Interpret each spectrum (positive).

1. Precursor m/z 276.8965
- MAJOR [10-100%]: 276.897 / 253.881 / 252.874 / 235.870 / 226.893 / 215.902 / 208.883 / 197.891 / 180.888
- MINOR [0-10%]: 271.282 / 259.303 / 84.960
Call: Reads as inorganic or metal-containing ion. Elutes at 99 s.

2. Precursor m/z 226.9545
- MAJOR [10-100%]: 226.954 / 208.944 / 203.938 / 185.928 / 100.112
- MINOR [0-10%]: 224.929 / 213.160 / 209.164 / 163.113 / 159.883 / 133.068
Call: Reads as inorganic or metal-containing ion. Elutes at 99 s.

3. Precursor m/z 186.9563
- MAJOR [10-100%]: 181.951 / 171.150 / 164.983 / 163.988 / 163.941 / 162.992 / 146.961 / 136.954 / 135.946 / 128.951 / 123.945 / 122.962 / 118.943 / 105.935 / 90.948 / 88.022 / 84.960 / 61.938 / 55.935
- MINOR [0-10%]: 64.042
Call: Reads as inorganic or metal-containing ion. Elutes at 106 s.

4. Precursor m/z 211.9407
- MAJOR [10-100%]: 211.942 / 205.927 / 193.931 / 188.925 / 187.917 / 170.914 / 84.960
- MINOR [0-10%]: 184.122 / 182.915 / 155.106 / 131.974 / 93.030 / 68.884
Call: Reads as inorganic or metal-containing ion. Elutes at 108 s.

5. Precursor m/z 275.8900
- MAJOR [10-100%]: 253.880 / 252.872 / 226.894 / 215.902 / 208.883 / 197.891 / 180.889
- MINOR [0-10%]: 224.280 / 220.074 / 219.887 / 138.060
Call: Reads as inorganic or metal-containing ion. Elutes at 109 s.

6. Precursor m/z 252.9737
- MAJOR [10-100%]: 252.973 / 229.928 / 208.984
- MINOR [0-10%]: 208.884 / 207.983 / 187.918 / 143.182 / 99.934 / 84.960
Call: Reads as inorganic or metal-containing ion. Elutes at 113 s.

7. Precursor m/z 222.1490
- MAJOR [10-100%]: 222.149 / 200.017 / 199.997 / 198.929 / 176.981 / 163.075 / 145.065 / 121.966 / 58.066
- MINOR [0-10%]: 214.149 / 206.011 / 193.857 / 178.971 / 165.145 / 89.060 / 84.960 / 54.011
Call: Neutral losses: C3H9N to 163.075. Low-mass fragments fit 89.060 C4H9O2+, 58.066 C3H8N+. Formula: undetermined. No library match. Elutes at 114 s.

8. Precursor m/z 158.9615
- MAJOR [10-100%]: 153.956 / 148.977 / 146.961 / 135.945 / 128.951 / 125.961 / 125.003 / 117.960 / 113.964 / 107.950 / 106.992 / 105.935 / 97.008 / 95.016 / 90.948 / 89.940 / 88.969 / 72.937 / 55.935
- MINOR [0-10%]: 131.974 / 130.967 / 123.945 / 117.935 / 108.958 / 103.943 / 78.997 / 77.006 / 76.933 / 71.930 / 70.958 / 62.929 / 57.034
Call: Reads as inorganic or metal-containing ion. Elutes at 115 s.

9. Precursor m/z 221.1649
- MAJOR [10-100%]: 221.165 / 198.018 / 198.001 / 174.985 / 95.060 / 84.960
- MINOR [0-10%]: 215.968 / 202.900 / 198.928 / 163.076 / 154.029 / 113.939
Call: Ion formula probably C13H21N2O+. Elutes at 117 s.

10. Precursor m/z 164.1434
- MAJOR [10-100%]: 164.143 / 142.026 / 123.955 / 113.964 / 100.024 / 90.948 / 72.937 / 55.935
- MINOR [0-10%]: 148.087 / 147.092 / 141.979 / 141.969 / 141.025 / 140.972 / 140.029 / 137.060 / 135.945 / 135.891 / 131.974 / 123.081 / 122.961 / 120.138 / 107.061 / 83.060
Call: Ion formula probably C11H18N+. Some main peaks are unassigned, so the spectrum may be mixed. Elutes at 118 s.

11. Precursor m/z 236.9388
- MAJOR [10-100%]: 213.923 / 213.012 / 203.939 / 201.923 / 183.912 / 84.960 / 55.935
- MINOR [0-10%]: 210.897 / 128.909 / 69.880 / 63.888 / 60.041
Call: Reads as inorganic or metal-containing ion. Elutes at 118 s.

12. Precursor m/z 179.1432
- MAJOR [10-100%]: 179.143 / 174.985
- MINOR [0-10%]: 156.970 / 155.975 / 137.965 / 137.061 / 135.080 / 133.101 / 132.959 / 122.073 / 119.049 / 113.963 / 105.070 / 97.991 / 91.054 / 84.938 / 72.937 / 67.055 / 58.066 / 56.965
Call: Ion formula probably C12H19O+. This spectrum alone may not be enough to confirm it. Elutes at 119 s.

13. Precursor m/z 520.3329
- MAJOR [10-100%]: 177.112 [C8H17O4+] / 133.086 [C6H13O3+] / 89.060 [C4H9O2+]
- MINOR [0-10%]: 506.733 / 351.006 / 231.020
Call: [M+NH4]+ of C22H46O12; best candidate, uncertain: undecaethylene glycol, OCCOCCOCCOCCOCCOCCOCCOCCOCCOCCOCCO. Class: Organooxygen compounds. Elutes at 119 s.
Structure candidates for C22H46O12 [M+NH4]+, most likely first: undecaethylene glycol, OCCOCCOCCOCCOCCOCCOCCOCCOCCOCCOCCO (0.67); none of these (0.33)

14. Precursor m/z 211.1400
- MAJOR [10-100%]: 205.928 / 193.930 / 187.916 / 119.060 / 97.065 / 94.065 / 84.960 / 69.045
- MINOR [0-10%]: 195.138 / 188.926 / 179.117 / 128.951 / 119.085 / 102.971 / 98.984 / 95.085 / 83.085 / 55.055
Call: Low-mass fragments fit 83.085 C6H11+. Formula: undetermined. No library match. Elutes at 120 s.

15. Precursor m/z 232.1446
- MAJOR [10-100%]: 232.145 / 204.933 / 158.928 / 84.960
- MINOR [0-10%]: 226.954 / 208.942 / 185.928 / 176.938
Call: Ion formula probably C13H18N3O+. Elutes at 120 s.

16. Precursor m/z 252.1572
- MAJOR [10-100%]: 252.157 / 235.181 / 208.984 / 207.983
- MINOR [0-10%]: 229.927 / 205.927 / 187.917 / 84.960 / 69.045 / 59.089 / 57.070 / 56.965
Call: Low-mass fragments fit 57.070 C4H9+. Formula: undetermined. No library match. Elutes at 120 s.

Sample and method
Mass spectrometer: Q Exactive
Sample metadata: run type: blank
Project: ABX 3D Mouse Plates 22-28
